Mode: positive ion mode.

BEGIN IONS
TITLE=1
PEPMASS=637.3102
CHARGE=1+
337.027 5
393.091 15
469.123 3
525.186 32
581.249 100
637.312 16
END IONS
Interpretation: Neutral losses: C4H8 to 581.249. Candidate ion formulas, none certain: C29H49O15+ (score 0.42, explains 100%). Retention time: 32.0 min.

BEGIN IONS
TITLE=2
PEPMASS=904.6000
235.218 5
265.335 12
283.178 6 C12H27O7+
434.306 9
467.255 6
509.266 5
519.758 8
587.349 29
594.284 12
603.813 16
604.657 23
605.715 26
622.486 36 C33H69NO7P+
623.577 100
633.869 16
637.361 7
645.528 9
671.278 16
676.870 6
698.463 22 C34H69NO11P+
703.621 11
813.578 10
819.730 16
848.393 10
860.631 25
869.962 18
876.636 7
886.747 19
END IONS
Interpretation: Tentative composition C47H87NO13P+. Estimated probability 0.58. Retention time: 32.0 min.

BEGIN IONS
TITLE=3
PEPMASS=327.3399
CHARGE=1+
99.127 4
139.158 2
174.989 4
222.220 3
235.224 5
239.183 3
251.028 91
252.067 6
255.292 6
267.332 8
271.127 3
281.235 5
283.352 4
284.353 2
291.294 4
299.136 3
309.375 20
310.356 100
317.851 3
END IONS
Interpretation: Tentative composition C20H43N2O+. A better scan would help confirm this. Some main peaks are unassigned, so the spectrum may be mixed. Retention time: 32.2 min.

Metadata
Species: Mus musculus
Acquired on: LTQ Orbitrap Velos
Preparation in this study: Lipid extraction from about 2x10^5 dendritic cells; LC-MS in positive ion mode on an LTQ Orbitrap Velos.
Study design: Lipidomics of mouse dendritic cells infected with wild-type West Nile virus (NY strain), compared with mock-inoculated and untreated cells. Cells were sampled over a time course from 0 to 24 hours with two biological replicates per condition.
Run details: treatment: untreated; time: 0 h; material: dendritic cells; method: lipidomics, positive mode, LTQ Orbitrap Velos
Project: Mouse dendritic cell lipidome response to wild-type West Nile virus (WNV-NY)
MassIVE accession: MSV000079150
